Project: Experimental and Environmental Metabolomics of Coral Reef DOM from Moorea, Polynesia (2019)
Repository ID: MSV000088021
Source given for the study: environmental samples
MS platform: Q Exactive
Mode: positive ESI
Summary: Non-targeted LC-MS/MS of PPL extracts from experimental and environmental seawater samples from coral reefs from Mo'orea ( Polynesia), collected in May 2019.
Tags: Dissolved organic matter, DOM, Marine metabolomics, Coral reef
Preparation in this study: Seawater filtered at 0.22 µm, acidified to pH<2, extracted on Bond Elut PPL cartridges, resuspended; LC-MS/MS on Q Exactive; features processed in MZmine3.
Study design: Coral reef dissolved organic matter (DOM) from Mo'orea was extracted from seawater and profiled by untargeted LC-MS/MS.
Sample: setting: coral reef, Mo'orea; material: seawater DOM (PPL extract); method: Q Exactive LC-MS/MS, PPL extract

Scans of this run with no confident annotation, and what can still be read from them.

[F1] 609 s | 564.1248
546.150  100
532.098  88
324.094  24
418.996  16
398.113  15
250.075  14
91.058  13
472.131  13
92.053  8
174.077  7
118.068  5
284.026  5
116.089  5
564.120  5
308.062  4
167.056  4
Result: Mass differences fit CH4O to 532.098. Low-mass fragments fit 174.077 C7H12NO4+.

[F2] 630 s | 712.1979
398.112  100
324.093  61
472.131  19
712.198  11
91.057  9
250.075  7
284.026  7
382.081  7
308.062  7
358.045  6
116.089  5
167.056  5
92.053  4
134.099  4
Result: Candidate ion formulas, none certain: C24H42NO21S+ (score 0.45, explains 92%).

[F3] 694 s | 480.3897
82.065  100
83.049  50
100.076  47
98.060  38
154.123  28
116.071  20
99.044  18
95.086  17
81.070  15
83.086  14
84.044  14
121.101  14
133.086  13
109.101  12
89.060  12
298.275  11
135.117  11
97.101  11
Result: Composition C25H54NO7+; not identified further. A better scan would help confirm this. Estimated probability 0.94.
Assigned peaks: m/z 81.070 C6H9+; m/z 83.049 C5H7O+; m/z 83.086 C6H11+; m/z 95.086 C7H11+; m/z 97.101 C7H13+; m/z 99.044 C5H7O2+; m/z 109.101 C8H13+; m/z 135.117 C10H15+; m/z 154.123 C9H16NO+

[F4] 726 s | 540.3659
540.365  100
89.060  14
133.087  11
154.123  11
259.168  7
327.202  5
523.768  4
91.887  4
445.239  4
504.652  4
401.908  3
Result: Ion formula probably C28H55KNO6+. Another ion of the same compound would help confirm this. Estimated probability 0.64.
Assigned peaks: m/z 154.123 C9H16NO+; m/z 540.365 C28H55KNO6+ (precursor)
